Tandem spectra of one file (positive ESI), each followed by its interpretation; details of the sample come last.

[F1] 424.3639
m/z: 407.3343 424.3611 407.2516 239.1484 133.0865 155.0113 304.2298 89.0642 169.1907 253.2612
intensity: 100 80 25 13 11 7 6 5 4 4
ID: The ion is C22H50NO6+. A better scan would help confirm this. It comes off at 1.9 min.

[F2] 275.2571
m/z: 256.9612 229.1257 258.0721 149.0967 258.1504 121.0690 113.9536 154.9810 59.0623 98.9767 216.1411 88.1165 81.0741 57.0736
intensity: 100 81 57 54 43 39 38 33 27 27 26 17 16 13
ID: No confident match or formula. It comes off at 1.7 min.

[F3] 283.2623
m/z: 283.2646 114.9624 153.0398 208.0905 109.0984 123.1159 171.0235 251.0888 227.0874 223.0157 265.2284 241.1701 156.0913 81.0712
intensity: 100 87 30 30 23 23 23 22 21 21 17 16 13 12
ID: The ion is C18H35O2+. A better scan would help confirm this. It comes off at 1.6 min.

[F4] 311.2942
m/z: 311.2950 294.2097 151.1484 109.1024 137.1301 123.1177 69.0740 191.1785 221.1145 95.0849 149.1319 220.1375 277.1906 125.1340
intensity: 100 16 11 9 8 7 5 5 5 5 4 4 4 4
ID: The ion is C20H39O2+. It comes off at 1.8 min.

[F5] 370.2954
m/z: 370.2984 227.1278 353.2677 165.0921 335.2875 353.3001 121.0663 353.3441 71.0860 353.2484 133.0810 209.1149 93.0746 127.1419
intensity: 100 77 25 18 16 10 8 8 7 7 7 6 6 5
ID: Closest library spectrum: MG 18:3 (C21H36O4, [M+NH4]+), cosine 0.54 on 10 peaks; too weak to name it. Ranked ion formulas (unconfirmed): C21H40NO4+, score 0.73. The first would be C21H36O4 as [M+NH4]+. If C21H40NO4+: fragment formulas: 353.2677 C21H37O4+, 227.1278 C12H19O4+, 165.0921 C10H13O2+, 71.0860 C5H11+. Precursor loses NH3 to 353.2677. It comes off at 1.7 min.

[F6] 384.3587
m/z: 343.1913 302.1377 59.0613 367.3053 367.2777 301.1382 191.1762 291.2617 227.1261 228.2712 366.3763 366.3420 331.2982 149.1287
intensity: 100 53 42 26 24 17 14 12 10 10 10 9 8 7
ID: Small ions: 59.0613 C2H7N2+. It comes off at 1.9 min.

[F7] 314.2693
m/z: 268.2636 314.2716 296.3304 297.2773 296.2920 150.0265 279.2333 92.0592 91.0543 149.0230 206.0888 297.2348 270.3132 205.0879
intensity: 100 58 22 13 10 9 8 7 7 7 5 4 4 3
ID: Ion C18H36NO3+, likely [M+H]+ of C18H35NO3; structure open. It comes off at 2.3 min.
Peaks: 314.2716 = C18H36NO3+ (precursor); 279.2333 = C18H31O2+ (loss of H2O + NH3); 268.2636 = C17H34NO+ (loss of CH2O2); 91.0543 = C7H7+

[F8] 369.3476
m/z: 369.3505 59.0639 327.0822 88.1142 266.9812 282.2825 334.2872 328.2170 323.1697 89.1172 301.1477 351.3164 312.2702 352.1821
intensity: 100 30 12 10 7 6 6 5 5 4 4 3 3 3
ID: The ion is C22H45N2O2+. This ion alone may not settle the call. It comes off at 1.8 min.

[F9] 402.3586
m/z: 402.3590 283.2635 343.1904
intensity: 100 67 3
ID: Best ion formula, uncertain: C23H48NO4+. A better scan would help confirm this. It comes off at 1.9 min.
Peaks: 402.3590 = C23H48NO4+ (precursor); 283.2635 = C18H35O2+

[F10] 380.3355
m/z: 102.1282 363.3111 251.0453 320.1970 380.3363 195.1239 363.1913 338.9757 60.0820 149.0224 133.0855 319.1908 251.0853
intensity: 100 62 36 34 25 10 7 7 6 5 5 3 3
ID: The ion is C20H46NO5+. A better scan would help confirm this. It comes off at 2.0 min.
Peaks: 380.3363 = C20H46NO5+ (precursor); 363.3111 = C20H43O5+ (loss of NH3); 195.1239 = C8H19O5+

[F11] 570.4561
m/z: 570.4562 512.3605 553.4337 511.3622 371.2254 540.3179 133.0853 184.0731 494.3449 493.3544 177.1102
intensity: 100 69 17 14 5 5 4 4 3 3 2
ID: Ion C29H64NO9+, likely [M+NH4]+ of C29H60O9; structure open. It comes off at 2.1 min.

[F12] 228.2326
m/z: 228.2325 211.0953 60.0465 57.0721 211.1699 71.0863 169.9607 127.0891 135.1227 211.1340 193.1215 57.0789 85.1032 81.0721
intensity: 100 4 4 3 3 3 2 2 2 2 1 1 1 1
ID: Best ion formula, uncertain: C14H30NO+. The call may need more than this one scan. It comes off at 1.9 min.

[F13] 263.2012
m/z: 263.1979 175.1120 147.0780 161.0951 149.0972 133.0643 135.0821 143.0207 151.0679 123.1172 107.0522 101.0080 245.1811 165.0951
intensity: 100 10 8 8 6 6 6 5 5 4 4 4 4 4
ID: Small ions: 123.1172 C9H15+. It comes off at 1.9 min.

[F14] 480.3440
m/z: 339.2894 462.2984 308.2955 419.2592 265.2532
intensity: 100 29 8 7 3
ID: Best ion formula, uncertain: C24H51NO6P+. It comes off at 2.0 min.
Peaks: 339.2894 = C21H39O3+; 308.2955 = C20H38NO+

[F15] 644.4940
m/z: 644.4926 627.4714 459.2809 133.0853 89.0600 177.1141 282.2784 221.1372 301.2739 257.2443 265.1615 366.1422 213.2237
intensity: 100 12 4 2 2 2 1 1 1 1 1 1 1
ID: Tentatively CCCCCCCCCCCCOCCOCCOCCOCCOCCOCCOCCOCCOCCOCCO or a related isomer (C32H66O11, [M+NH4]+). Likely class: Organooxygen compounds. It comes off at 1.7 min.
Peaks: 644.4926 = C32H70NO11+ (precursor); 627.4714 = C32H67O11+ (loss of NH3); 459.2809 = C20H43O11+; 301.2739 = C18H37O3+; 282.2784 = C18H36NO+; 221.1372 = C10H21O5+; 177.1141 = C11H15NO+•; 133.0853 = C6H13O3+; 89.0600 = C4H9O2+
Candidates for C32H66O11 [M+NH4]+, with the chance of each: CCCCCCCCCCCCOCCOCCOCCOCCOCCOCCOCCOCCOCCOCCO, p=0.54; something else, p=0.46

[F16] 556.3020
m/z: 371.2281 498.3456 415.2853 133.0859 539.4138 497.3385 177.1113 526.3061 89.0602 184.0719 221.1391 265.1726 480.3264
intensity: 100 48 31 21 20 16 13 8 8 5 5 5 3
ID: Best ion formula, uncertain: C28H47NO8P+. A better scan would help confirm this. It comes off at 1.6 min.

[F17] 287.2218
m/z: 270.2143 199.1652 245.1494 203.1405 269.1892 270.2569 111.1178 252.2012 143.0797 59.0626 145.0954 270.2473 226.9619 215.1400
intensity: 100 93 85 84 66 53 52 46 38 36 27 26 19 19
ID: Small ions: 111.1178 C8H15+. It comes off at 1.7 min.

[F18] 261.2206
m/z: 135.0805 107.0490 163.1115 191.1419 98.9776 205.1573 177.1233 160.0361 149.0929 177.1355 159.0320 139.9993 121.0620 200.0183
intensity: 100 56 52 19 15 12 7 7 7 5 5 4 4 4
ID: Ranked ion formulas (unconfirmed): C18H29O+, score 0.59. If C18H29O+: peaks explained: 163.1115 C11H15O+, 135.0805 C9H11O+, 107.0490 C7H7O+. Precursor loses C4H8 to 205.1573. It comes off at 1.9 min.

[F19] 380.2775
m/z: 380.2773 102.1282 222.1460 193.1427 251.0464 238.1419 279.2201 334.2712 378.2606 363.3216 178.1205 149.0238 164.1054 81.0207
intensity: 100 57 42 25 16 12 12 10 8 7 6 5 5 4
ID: Precursor loses CH2O2 to 334.2712. Small ions: 102.1282 C6H16N+. It comes off at 2.3 min.

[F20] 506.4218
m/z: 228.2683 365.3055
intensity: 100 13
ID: Best ion formula, uncertain: C31H56NO4+. A better scan would help confirm this. It comes off at 2.0 min.
Peaks: 365.3055 = C23H41O3+; 228.2683 = C15H34N+

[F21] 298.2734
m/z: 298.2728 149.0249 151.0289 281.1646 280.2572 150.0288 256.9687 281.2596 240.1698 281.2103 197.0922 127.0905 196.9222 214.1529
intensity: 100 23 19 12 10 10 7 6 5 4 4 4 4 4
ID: Best ion formula, uncertain: C18H36NO2+. It comes off at 2.0 min.

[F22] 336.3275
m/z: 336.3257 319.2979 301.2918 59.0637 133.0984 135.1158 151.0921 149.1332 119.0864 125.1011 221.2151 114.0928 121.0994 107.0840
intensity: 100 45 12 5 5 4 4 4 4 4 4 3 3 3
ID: Best ion formula, uncertain: C22H42NO+. A better scan would help confirm this. It comes off at 2.0 min.
Peaks: 336.3257 = C22H42NO+ (precursor); 319.2979 = C22H39O+ (loss of NH3); 149.1332 = C11H17+; 119.0864 = C9H11+

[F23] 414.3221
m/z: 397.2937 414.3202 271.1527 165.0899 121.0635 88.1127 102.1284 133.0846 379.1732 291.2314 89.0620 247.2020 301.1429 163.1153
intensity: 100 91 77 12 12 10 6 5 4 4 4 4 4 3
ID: Ion C23H44NO5+, likely [M+NH4]+ of C23H40O5; structure open. It comes off at 1.6 min.
Peaks: 414.3202 = C23H44NO5+ (precursor); 397.2937 = C23H41O5+ (loss of NH3); 271.1527 = C14H23O5+
Candidates for C23H40O5 [M+NH4]+, with the chance of each: CCCCCCC(C)(C)c1ccc(OCCOCCOCCOCCO)cc1, p=0.30; something else, p=0.70

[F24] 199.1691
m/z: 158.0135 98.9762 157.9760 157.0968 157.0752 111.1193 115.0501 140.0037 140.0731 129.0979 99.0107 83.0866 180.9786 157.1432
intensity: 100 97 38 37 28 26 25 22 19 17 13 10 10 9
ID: Small ions: 83.0866 C6H11+. It comes off at 1.7 min.

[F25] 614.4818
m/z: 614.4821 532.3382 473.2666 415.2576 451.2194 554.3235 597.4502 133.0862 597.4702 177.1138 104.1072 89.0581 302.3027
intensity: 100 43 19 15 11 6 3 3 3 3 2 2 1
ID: Best ion formula, uncertain: C31H68NO10+. A better scan would help confirm this. It comes off at 2.0 min.

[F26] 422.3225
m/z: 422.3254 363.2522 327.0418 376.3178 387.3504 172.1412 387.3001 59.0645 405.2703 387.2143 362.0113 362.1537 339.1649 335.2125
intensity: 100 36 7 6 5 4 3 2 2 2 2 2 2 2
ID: The ion is C23H45NNaO4+. A better scan would help confirm this. It comes off at 1.6 min.
Peaks: 422.3254 = C23H45NNaO4+ (precursor); 376.3178 = C22H43NNaO2+ (loss of CH2O2); 363.2522 = C20H36NaO4+ (loss of C3H9N)

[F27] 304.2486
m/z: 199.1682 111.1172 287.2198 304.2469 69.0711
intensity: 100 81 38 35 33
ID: Best ion formula, uncertain: C16H34NO4+. This ion alone may not settle the call. It comes off at 1.7 min.
Peaks: 304.2469 = C16H34NO4+ (precursor); 199.1682 = C12H23O2+; 111.1172 = C8H15+

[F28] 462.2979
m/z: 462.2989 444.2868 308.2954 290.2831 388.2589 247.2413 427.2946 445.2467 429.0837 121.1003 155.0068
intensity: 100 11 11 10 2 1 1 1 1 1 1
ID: Ranked ion formulas (unconfirmed): C25H40N3O5+, score 0.16. Precursor loses H2O to 444.2868. It comes off at 1.7 min.

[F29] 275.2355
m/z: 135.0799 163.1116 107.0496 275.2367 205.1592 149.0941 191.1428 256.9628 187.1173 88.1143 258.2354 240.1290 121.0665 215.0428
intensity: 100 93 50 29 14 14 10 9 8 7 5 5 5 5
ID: Ranked ion formulas (unconfirmed): C19H31O+, score 0.54. If C19H31O+: fragment formulas: 205.1592 C14H21O+, 191.1428 C13H19O+, 163.1116 C11H15O+, 135.0799 C9H11O+, 107.0496 C7H7O+. It comes off at 2.2 min.

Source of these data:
Species: Mus musculus
Material: dorsal root ganglia
Time: 24 weeks of age
Strain: C57BL/6
Treatment: high-fat diet plus streptozotocin
Project: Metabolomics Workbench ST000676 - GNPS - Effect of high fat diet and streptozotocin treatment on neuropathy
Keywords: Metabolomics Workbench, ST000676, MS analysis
